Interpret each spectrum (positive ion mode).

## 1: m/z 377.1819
377.180=100 precursor; 375.213=60; 343.125=49; 86.097=43 C5H12N+; 116.069=40 C5H10NO2+; 200.138=36 C9H18N3O2+; 129.102=32 C6H13N2O+; 263.134=29 C9H19N4O5+; 212.101=26 C9H14N3O3+; 120.078=24; 301.114=24 C16H17N2O4+; 360.153=23 C18H22N3O5+; 375.156=19; 136.073=19; 244.122=18; 229.120=18 C15H17O2+; 228.133=15 C10H18N3O3+; 244.153=15 C12H22NO4+; 87.055=15 C3H7N2O+; 201.126=14 C14H17O+; 231.167=14; 155.081=13 C7H11N2O2+; 104.052=13; 279.128=13; 170.093=12; 214.153=12 C10H20N3O2+; 215.139=12 C10H19N2O3+; 147.115=11 C11H15+
Ion C18H25N4O5+, likely [M+H]+ of C18H24N4O5; structure open. This scan alone may not settle the call. Confidence 0.71. RT 2.1 min.

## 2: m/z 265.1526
116.070=100 C5H10NO2+; 265.150=95 precursor; 166.084=59 C9H12NO2+; 120.080=48 C8H10N+; 107.050=41 C7H7O+; 218.116=27 C13H16NO2+; 247.096=11; 116.022=9; 194.063=9; 156.073=9; 196.122=8; 228.127=8; 250.819=8; 193.109=7; 200.169=7; 104.052=7; 163.147=7 C12H19+; 136.075=6 C8H10NO+; 138.126=6 C9H16N+; 205.175=6; 212.761=6; 102.054=6 C4H8NO2+; 263.137=6; 178.086=6 C10H12NO2+; 93.069=6 C7H9+; 95.062=6; 111.043=6 C6H7O2+; 111.077=6
Ion C14H21N2O3+, likely [M+H]+ of C14H20N2O3; structure open. This scan alone may not settle the call. Confidence 0.72. RT 2.6 min.
Structure candidates for C14H20N2O3 [M+H]+, most likely first: 0.15 2-(5-aminopentanoylamino)-3-phenylpropanoic acid, NCCCCC(=O)NC(Cc1ccccc1)C(=O)O; 0.07 2-(4-aminopentanoylamino)-3-phenylpropanoic acid, CC(N)CCC(=O)NC(Cc1ccccc1)C(=O)O; 0.78 not listed

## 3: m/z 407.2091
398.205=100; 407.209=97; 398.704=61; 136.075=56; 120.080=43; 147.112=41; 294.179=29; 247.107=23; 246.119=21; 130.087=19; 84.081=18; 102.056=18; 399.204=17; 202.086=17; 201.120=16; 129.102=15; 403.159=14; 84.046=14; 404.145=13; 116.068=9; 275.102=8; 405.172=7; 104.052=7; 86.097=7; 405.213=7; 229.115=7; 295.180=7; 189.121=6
Fragments with one fitting formula: 102.056 C4H8NO2+, 86.097 C5H12N+, 84.081 C5H10N+. No confident formula. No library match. RT 2.3 min.

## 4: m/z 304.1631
304.162=100 precursor; 188.069=92 C11H10NO2+; 205.096=59 C11H13N2O2+; 159.090=32 C10H11N2+; 86.096=24 C5H12N+; 146.061=21 C9H8NO+; 287.136=20 C16H19N2O3+; 175.115=15; 132.080=14 C9H10N+; 144.121=13; 203.140=13; 120.082=13; 189.084=12; 143.115=12; 130.063=12; 171.110=12 C8H15N2O2+; 206.094=12 C15H12N+; 302.183=11; 157.133=11 C8H17N2O+; 227.174=11; 160.092=11; 144.080=11 C10H10N+; 178.050=11 C9H8NO3+; 168.081=10 C12H10N+; 84.081=10 C5H10N+; 110.071=10 C5H8N3+; 294.144=10; 116.070=9 C5H10NO2+
Likely Val-trp, CC(C)C(N)C(=O)NC(Cc1c[nH]c2ccccc12)C(=O)O or a close isomer (C16H21N3O3, [M+H]+). Class: Carboxylic acids and derivatives. Confidence 0.75. RT 2.2 min.
Structure candidates for C16H21N3O3 [M+H]+, most likely first: 0.11 tryptophylvaline, CC(C)C(NC(=O)C(N)Cc1c[nH]c2ccccc12)C(=O)O; 0.10 Val-trp, CC(C)C(N)C(=O)NC(Cc1c[nH]c2ccccc12)C(=O)O; 0.79 not listed

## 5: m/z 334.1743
201.123=100 C9H17N2O3+; 233.147=70 C10H21N2O4+; 332.215=68; 86.097=53 C5H12N+; 173.127=50 C8H17N2O2+; 334.172=44; 136.060=33 C4H10NO4+; 202.128=28; 263.137=27; 169.096=24 C8H13N2O2+; 215.136=23 C10H19N2O3+; 219.132=21 C9H19N2O4+; 120.079=20 C8H10N+; 104.052=18 C4H10NS+; 234.153=18; 332.178=18; 147.113=17 C6H15N2O2+; 237.146=17; 187.143=17 C9H19N2O2+; 128.105=17 C7H14NO+; 141.101=17 C7H13N2O+; 129.103=17 C6H13N2O+; 314.192=15; 315.211=15; 175.087=14; 175.122=13 C11H15N2+; 116.068=13 C5H10NO2+; 99.080=12 C6H11O+
Tentative composition C14H28N3O4S+. This scan alone may not settle the call. Confidence 0.61. RT 2.2 min.

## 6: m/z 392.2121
279.131=100 C14H19N2O4+; 245.112=36 C10H17N2O5+; 249.131=34; 86.098=31; 216.085=29 C9H14NO5+; 243.132=28 C11H19N2O4+; 120.080=23 C8H10N+; 116.070=22 C5H10NO2+; 209.089=19 C10H13N2O3+; 240.086=18 C11H14NO5+; 300.105=18; 374.165=18; 166.083=17; 211.141=17 C11H19N2O2+; 217.086=16 C13H13O3+; 136.074=14 C8H10NO+; 181.095=14 C9H13N2O2+; 215.139=13 C10H19N2O3+; 213.157=13 C11H21N2O2+; 280.136=13; 390.203=11; 373.190=11; 182.081=11 C9H12NO3+; 183.153=10; 390.234=10; 295.138=10; 129.101=10 C6H13N2O+; 143.119=9 C7H15N2O+
Ion C20H30N3O5+, likely [M+H]+ of C20H29N3O5; structure open. Class: Carboxylic acids and derivatives. This scan alone may not settle the call. Confidence 0.79. RT 2.2 min.
Structure candidates for C20H29N3O5 [M+H]+, most likely first: 0.06 Leu-Tyr-Pro, CC(C)CC(N)C(=O)NC(Cc1ccc(O)cc1)C(=O)N1CCCC1C(=O)O; 0.04 Ile-Tyr-Pro, CCC(C)C(N)C(=O)NC(Cc1ccc(O)cc1)C(=O)N1CCCC1C(=O)O; 0.03 Tyr-Ile-Pro, CCC(C)C(NC(=O)C(N)Cc1ccc(O)cc1)C(=O)N1CCCC1C(=O)O; 0.03 Tyr-Leu-Pro, CC(C)CC(NC(=O)C(N)Cc1ccc(O)cc1)C(=O)N1CCCC1C(=O)O; 0.03 NCCCCCC(=O)NC(Cc1ccc(O)cc1)C(=O)N1CCCC1C(=O)O (in silico); 0.81 not listed

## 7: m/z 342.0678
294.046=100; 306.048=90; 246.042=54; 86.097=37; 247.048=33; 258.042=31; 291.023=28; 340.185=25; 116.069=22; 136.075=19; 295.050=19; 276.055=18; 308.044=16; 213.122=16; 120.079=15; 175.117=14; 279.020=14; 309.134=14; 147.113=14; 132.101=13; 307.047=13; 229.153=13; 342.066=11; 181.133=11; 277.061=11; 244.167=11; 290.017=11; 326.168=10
Losses from the precursor: 2 H2O to 306.048. Fragments with one fitting formula: 116.069 C5H10NO2+, 86.097 C5H12N+. No confident formula. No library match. RT 2.2 min.

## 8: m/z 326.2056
229.154=100 C11H21N2O3+; 326.208=70 precursor; 208.060=37; 86.097=31 C5H12N+; 116.072=27 C5H10NO2+; 324.688=23; 120.080=22 C8H10N+; 110.071=21 C5H8N3+; 316.669=20; 213.159=19 C11H21N2O2+; 129.101=15 C6H13N2O+; 181.101=15 C14H13+; 309.188=15; 84.082=13 C5H10N+; 311.198=12; 157.096=12 C7H13N2O2+; 308.156=12; 147.107=12; 183.151=12; 213.120=12 C10H17N2O3+; 143.117=11 C7H15N2O+; 312.143=11; 311.157=11; 313.202=11; 173.097=10 C12H13O+; 209.061=10; 249.160=10 C14H21N2O2+; 194.094=10 C14H12N+
Tentative composition C16H28N3O4+. Confidence 0.60. RT 2.4 min.

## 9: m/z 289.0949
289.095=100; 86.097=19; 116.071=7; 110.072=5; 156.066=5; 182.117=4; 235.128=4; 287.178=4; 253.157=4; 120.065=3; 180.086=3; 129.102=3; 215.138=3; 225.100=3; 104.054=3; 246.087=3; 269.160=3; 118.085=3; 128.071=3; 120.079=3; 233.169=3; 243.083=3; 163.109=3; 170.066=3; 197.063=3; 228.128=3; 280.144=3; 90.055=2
Tentative composition C16H14N2NaO2+. Another ion of the same compound would help confirm this. RT 2.3 min.

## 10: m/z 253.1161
225.123=100 C11H17N2O3+; 120.079=19 C8H10N+; 226.125=9; 179.117=7 C10H15N2O+; 172.080=6; 86.094=6 C5H12N+; 131.067=5; 191.126=5; 101.062=4; 88.024=4
Tentative composition C12H17N2O4+. This scan alone may not settle the call. Confidence 0.73. RT 2.4 min.

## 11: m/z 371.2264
215.137=100 C10H19N2O3+; 116.070=74 C5H10NO2+; 256.162=48 C12H22N3O3+; 86.096=41 C5H12N+; 371.230=38 precursor; 129.101=23 C6H13N2O+; 136.076=18 C8H10NO+; 84.081=18 C5H10N+; 157.090=18; 258.147=17 C16H20NO2+; 185.164=16 C10H21N2O+; 369.690=15; 120.081=13 C8H10N+; 126.125=13; 185.134=12 C14H17+; 262.137=12 C10H20N3O5+; 98.061=12 C5H8NO+; 355.159=12; 216.141=12; 259.108=11; 234.125=11; 265.061=10; 273.184=10; 147.115=10 C11H15+; 203.137=10 C9H19N2O3+; 131.083=10 C10H11+; 110.067=9; 155.081=9 C7H11N2O2+
Tentative composition C17H31N4O5+. Another ion of the same compound would help confirm this. Confidence 0.80. RT 2.1 min.

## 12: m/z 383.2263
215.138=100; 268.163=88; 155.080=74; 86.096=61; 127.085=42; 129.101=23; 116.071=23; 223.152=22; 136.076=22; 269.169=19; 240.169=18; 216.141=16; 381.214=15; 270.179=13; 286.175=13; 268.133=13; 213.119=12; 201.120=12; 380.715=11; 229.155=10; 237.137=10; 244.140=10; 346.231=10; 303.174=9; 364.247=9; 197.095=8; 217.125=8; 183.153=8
Fragments with one fitting formula: 116.071 C5H10NO2+, 86.096 C5H12N+. No confident formula. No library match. RT 2.5 min.

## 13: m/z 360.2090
229.117=100 C10H17N2O4+; 86.097=71 C5H12N+; 221.125=69; 243.132=45 C11H19N2O4+; 201.123=28 C9H17N2O3+; 249.119=27; 358.201=25; 247.113=24; 215.120=20; 143.118=17 C7H15N2O+; 116.070=17 C5H10NO2+; 203.138=17 C9H19N2O3+; 129.102=17 C6H13N2O+; 120.081=16 C8H10N+; 132.102=16 C6H14NO2+; 222.131=16; 230.118=15; 261.145=15 C11H21N2O5+; 175.117=14; 197.127=13 C10H17N2O2+; 176.107=12 C11H14NO+; 215.136=12 C10H19N2O3+; 211.144=12 C11H19N2O2+; 171.110=12 C8H15N2O2+; 189.121=11 C8H17N2O3+; 217.132=10 C13H17N2O+; 183.113=10 C9H15N2O2+; 228.135=9
Tentative composition C16H30N3O6+. Confidence 0.59. RT 2.2 min.

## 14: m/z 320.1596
120.080=100 C8H10N+; 116.070=58 C5H10NO2+; 320.156=58 precursor; 86.097=48 C5H12N+; 318.148=36; 110.073=35; 177.100=31 C10H13N2O+; 187.108=31 C8H15N2O3+; 318.175=28; 161.074=27; 201.121=26 C9H17N2O3+; 155.080=25 C7H11N2O2+; 205.094=25 C11H13N2O2+; 165.092=22; 224.087=21; 131.048=20 C9H7O+; 215.128=20 C11H19O4+; 193.112=18; 84.080=18 C5H10N+; 106.049=17 C3H8NO3+; 136.075=17 C8H10NO+; 147.110=17; 310.161=17; 143.116=17 C7H15N2O+; 200.099=16; 113.069=16 C5H9N2O+; 173.126=16 C8H17N2O2+; 185.085=16
Ion C16H22N3O4+, likely [M+H]+ of C16H21N3O4; structure open. This scan alone may not settle the call. Confidence 0.81. RT 2.2 min.
Structure candidates for C16H21N3O4 [M+H]+, most likely first: 0.08 Gly-Phe-Pro, NCC(=O)NC(Cc1ccccc1)C(=O)N1CCCC1C(=O)O; 0.08 Gly-Pro-Phe, NCC(=O)N1CCCC1C(=O)NC(Cc1ccccc1)C(=O)O; 0.84 not listed

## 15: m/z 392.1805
136.075=100 C8H10NO+; 209.092=95 C10H13N2O3+; 120.080=74 C8H10N+; 86.097=66 C5H12N+; 181.097=60 C9H13N2O2+; 263.137=59 C14H19N2O3+; 166.084=57 C9H12NO2+; 392.183=45 precursor; 235.143=44 C13H19N2O2+; 374.171=36 C19H24N3O5+; 390.230=30; 226.154=25 C11H20N3O2+; 277.115=24 C14H17N2O4+; 259.078=24; 229.153=24 C11H21N2O3+; 227.098=23; 274.119=22 C14H16N3O3+; 173.127=21 C8H17N2O2+; 110.071=21 C5H8N3+; 128.108=21; 116.068=20; 133.100=20 C10H13+; 173.072=19 C10H9N2O+; 129.103=19 C6H13N2O+; 246.121=18 C13H16N3O2+; 182.098=17; 209.132=17 C16H17+; 356.151=17
Ion C19H26N3O6+, likely [M+H]+ of C19H25N3O6; structure open. Confidence 0.74. RT 2.5 min.

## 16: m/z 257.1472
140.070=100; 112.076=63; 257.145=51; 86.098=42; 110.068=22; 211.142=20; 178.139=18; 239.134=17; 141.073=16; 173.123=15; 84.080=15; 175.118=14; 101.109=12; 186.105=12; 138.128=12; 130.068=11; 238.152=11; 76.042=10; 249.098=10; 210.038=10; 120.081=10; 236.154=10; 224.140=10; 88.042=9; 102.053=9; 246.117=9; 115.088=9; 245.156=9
Losses from the precursor: CH2O2 to 211.142. Formula candidates: C12H21N2O4+ (score 0.71, explains 49%). If right, neutral C12H20N2O4, [M+H]+. Assuming C12H21N2O4+: main product ions: 211.142 C11H19N2O2+, 140.070 C7H10NO2+, 138.128 C9H16N+, 120.081 C8H10N+, 112.076 C6H10NO+, 102.053 C4H8NO2+, 86.098 C5H12N+, 84.080 C5H10N+. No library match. RT 2.1 min.

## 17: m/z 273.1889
273.188=100 precursor; 160.106=30 C6H14N3O2+; 214.145=25 C11H20NO3+; 168.135=16; 86.097=15 C5H12N+; 257.082=14; 120.079=13 C8H10N+; 151.074=12 C9H11O2+; 116.070=12 C5H10NO2+; 132.100=11 C6H14NO2+; 143.112=9; 105.068=8 C8H9+; 133.063=8 C9H9O+; 240.129=8; 197.082=7; 226.120=7; 157.132=6 C8H17N2O+; 180.074=6; 147.110=6; 129.100=6 C6H13N2O+; 91.055=6 C7H7+; 173.130=6 C8H17N2O2+; 251.139=6; 142.094=6; 100.075=5 C5H10NO+; 167.079=5; 161.114=5; 84.082=5 C5H10N+
Ion C12H25N4O3+, likely [M+H]+ of C12H24N4O3; structure open. Class: Carboxylic acids and derivatives. This scan alone may not settle the call. Confidence 0.84. RT 2.1 min.
Structure candidates for C12H24N4O3 [M+H]+, most likely first: 0.10 CCC(C)C(NC(=O)CCCCNC(=N)N)C(=O)O (in silico); 0.06 CC(C)CC(NC(=O)CCCCNC(=N)N)C(=O)O (in silico); 0.84 not listed

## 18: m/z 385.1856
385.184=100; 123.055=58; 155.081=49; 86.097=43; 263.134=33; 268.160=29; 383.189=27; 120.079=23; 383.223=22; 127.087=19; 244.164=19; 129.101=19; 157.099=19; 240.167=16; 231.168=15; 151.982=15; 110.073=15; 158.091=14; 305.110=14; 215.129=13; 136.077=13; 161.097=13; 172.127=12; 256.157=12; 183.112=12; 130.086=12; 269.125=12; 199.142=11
Fragments with one fitting formula: 86.097 C5H12N+. No confident formula. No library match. RT 2.6 min.

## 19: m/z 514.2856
514.286=100 precursor; 215.138=14 C10H19N2O3+; 415.220=13; 284.121=13; 197.125=13 C5H17N4O4+; 155.082=8 C7H11N2O2+; 136.075=7 C8H10NO+; 240.136=7 C16H18NO+; 401.215=6; 86.096=6 C5H12N+; 243.132=6 C11H19N2O4+; 327.198=5; 186.123=5 C8H16N3O2+; 169.129=5; 300.148=5 C8H22N5O7+; 244.125=5 C5H18N5O6+; 203.103=4 C8H15N2O4+; 201.121=4; 199.103=4 C4H15N4O5+; 383.194=4; 511.747=4; 494.274=4; 132.100=4 C6H14NO2+; 213.122=4 C10H17N2O3+; 120.078=4; 228.135=4; 186.086=4 C7H12N3O3+; 511.263=4
Ion C23H40N5O8+, likely [M+H]+ of C23H39N5O8; structure open. This scan alone may not settle the call. Confidence 0.77. RT 2.2 min.

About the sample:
Source: Mus musculus
Mass spectrometer: maXis
Strain: FVB
Health: FVB, NASH driven HCC, no IgA
Material: feces
Treatment: high-fat diet
Antibiotics: none
Time: 5 months
Extract: ethanol-water (9:1)
Method: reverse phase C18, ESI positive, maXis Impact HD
Genotype: Iga knockout
Dataset: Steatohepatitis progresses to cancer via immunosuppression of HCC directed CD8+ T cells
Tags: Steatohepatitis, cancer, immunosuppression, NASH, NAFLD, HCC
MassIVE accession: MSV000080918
